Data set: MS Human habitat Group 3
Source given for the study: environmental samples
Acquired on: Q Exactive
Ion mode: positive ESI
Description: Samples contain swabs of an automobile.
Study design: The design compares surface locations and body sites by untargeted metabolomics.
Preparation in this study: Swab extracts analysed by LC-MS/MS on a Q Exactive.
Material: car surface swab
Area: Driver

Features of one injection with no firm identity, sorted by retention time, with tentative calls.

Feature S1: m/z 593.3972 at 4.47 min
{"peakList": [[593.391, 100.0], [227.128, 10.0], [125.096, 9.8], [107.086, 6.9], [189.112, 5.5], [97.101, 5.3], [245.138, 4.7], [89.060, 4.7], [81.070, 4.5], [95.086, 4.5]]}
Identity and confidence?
Low-mass fragments fit 125.096 C8H13O+, 107.086 C8H11+, 97.101 C7H13+, 95.086 C7H11+, 89.060 C4H9O2+, 81.070 C6H9+.

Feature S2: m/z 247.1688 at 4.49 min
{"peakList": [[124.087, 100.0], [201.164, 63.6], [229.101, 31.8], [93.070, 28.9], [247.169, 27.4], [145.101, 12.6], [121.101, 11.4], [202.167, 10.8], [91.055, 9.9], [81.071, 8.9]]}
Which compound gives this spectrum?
Ion formula C16H23O2+; adduct and structure open.

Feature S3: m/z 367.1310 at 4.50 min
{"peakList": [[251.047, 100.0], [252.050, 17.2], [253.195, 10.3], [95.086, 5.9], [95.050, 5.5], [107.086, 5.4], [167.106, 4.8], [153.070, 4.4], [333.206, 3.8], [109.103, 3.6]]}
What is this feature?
Tentative formulas, best first: C18H24O6P+, score 0.12. Low-mass fragments fit 107.086 C8H11+, 95.086 C7H11+, 95.050 C6H7O+.

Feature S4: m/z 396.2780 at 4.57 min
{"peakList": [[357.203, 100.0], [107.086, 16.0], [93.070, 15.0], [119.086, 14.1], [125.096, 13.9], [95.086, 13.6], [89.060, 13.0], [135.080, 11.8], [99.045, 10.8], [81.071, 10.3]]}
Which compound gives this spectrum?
Low-mass fragments fit 125.096 C8H13O+, 119.086 C9H11+, 107.086 C8H11+, 99.045 C5H7O2+, 95.086 C7H11+, 93.070 C7H9+, 89.060 C4H9O2+, 81.071 C6H9+.

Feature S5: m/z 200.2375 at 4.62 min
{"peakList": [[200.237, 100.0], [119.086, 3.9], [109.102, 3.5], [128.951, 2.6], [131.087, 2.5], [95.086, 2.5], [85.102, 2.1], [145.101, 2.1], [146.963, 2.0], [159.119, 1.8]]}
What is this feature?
Best ion formula, uncertain: C13H30N+. This spectrum alone may not be enough to confirm it.

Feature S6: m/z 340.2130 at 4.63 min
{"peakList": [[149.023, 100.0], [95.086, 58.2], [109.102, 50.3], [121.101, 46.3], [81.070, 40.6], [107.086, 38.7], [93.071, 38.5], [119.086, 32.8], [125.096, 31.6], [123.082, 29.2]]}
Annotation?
Best ion formula, uncertain: C18H30NO5+.

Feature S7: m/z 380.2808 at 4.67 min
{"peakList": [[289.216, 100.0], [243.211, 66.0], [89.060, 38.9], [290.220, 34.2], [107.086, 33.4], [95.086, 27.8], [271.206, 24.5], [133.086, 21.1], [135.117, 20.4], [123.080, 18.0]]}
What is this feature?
Best ion formula, uncertain: C22H38NO4+.

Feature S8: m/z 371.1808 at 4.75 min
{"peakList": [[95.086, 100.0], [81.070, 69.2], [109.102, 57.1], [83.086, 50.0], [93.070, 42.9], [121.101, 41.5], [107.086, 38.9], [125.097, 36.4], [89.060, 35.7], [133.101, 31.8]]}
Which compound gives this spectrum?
Best ion formula, uncertain: C20H28NaO5+.
Peak assignments: 81.070 C6H9+ | 83.086 C6H11+ | 93.070 C7H9+ | 95.086 C7H11+ | 107.086 C8H11+ | 109.102 C8H13+ | 121.101 C9H13+ | 125.097 C8H13O+

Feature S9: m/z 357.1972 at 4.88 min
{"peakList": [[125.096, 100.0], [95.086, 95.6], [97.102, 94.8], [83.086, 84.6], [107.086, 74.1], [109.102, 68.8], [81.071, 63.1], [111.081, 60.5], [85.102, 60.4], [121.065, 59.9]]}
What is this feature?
Tentative formulas, best first: C24H25N2O+, score 0.18. Low-mass fragments fit 125.096 C8H13O+, 121.065 C8H9O+, 111.081 C7H11O+, 109.102 C8H13+, 107.086 C8H11+, 97.102 C7H13+, 95.086 C7H11+, 85.102 C6H13+, 83.086 C6H11+, 81.071 C6H9+.

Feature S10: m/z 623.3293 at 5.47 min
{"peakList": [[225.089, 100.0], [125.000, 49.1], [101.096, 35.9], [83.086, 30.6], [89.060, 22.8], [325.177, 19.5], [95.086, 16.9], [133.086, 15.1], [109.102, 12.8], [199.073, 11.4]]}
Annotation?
Low-mass fragments fit 109.102 C8H13+, 101.096 C6H13O+, 95.086 C7H11+, 89.060 C4H9O2+, 83.086 C6H11+.

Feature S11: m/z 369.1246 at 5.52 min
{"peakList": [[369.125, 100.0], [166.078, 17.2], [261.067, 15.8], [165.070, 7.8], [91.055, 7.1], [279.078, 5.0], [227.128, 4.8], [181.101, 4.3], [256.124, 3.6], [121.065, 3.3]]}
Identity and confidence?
Likely formula C21H21O4P ([M+H]+, ion C21H22O4P+). Likely class: Organic phosphoric acids and derivatives.
Peak assignments: 91.055 C7H7+ | 121.065 C8H9O+ | 165.070 C13H9+ | 166.078 C13H10+• | 181.101 C14H13+ (loss of C7H9O4P) | 256.124 C20H16+• | 261.067 C14H14O3P+ (loss of C7H8O) | 279.078 C14H16O4P+ (loss of C7H6) | 369.125 C21H22O4P+ precursor
Structure candidates for C21H21O4P [M+H]+, most likely first: Tri-o-tolyl phosphate, Cc1ccccc1OP(=O)(Oc1ccccc1C)Oc1ccccc1C: 0.21 | Tris(4-methylphenyl) phosphate, Cc1ccc(OP(=O)(Oc2ccc(C)cc2)Oc2ccc(C)cc2)cc1: 0.15 | Tri-m-Tolyl Phosphate, Cc1cccc(OP(=O)(Oc2cccc(C)c2)Oc2cccc(C)c2)c1: 0.11 | Cc1ccc(OP(=O)(Oc2cccc(C)c2)Oc2cccc(C)c2)cc1: 0.03 | other: 0.50

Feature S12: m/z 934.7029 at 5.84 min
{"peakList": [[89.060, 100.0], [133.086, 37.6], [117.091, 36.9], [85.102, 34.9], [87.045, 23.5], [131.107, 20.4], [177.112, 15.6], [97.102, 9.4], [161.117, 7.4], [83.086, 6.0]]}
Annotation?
Likely formula C47H96O16 ([M+NH4]+, ion C47H100NO16+).
Peak assignments: 83.086 C6H11+ | 85.102 C6H13+ | 87.045 C4H7O2+ | 89.060 C4H9O2+ | 97.102 C7H13+ | 117.091 C6H13O2+ | 131.107 C7H15O2+ | 161.117 C8H17O3+ | 177.112 C8H17O4+

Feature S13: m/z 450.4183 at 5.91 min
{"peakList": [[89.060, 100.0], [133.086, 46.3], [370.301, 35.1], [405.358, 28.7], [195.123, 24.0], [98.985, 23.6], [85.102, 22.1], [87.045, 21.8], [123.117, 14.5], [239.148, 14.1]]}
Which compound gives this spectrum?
Low-mass fragments fit 123.117 C9H15+, 89.060 C4H9O2+, 87.045 C4H7O2+, 85.102 C6H13+.

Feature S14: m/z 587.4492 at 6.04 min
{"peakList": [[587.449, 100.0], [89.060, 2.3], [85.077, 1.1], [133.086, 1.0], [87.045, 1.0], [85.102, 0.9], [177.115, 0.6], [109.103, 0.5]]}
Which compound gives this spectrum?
Best ion formula, uncertain: C31H64NaO8+. Another ion of the same compound would help confirm this.
Peak assignments: 85.102 C6H13+ | 87.045 C4H7O2+ | 587.449 C31H64NaO8+ precursor

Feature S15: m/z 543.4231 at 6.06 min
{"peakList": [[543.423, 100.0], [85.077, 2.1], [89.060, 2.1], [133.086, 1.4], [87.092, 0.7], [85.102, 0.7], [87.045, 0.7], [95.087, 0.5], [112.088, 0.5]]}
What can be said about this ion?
Ion formula C29H60NaO7+; adduct and structure open. Another ion of the same compound would help confirm this.

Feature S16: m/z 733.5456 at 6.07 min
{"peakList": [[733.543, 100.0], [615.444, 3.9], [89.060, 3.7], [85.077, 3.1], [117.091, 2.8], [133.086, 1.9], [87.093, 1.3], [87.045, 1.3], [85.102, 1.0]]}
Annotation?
Likely formula C38H78O11 ([M+Na]+, ion C38H78NaO11+). Likely class: Organooxygen compounds. Another ion of the same compound would help confirm this.
Peak assignments: 117.091 C6H13O2+ | 615.444 C32H64NaO9+ (loss of C6H14O2) | 733.543 C38H78NaO11+ precursor

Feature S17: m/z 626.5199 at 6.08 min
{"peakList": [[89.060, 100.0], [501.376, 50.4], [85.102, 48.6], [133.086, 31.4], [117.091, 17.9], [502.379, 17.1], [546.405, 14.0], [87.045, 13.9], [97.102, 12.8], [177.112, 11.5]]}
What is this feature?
Likely formula C33H68O9 ([M+NH4]+, ion C33H72NO9+). Likely class: Organooxygen compounds. A better scan would help confirm this.
Peak assignments: 85.102 C6H13+ | 87.045 C4H7O2+ | 97.102 C7H13+ | 117.091 C6H13O2+

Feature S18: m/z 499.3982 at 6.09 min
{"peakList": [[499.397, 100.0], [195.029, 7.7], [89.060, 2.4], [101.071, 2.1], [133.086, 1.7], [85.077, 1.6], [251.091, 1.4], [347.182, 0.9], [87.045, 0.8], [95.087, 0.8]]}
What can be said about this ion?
Ion formula C27H56NaO6+; adduct and structure open. Another ion of the same compound would help confirm this.

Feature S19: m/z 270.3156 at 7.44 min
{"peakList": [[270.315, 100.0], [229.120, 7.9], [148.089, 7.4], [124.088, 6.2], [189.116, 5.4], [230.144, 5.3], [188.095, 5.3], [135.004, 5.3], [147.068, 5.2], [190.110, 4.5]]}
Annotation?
Best ion formula, uncertain: C18H40N+.

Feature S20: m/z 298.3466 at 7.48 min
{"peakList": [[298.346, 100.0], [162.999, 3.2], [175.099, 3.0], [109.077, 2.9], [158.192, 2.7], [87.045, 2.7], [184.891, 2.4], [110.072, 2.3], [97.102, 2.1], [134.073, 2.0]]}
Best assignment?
Best ion formula, uncertain: C20H44N+.

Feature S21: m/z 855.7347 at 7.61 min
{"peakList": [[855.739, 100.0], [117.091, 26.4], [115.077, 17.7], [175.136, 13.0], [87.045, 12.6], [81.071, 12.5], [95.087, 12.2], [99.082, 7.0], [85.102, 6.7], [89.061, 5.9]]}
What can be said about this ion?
Best ion formula, uncertain: C53H98NaO6+. What was isolated is the M+2 isotope of that ion.
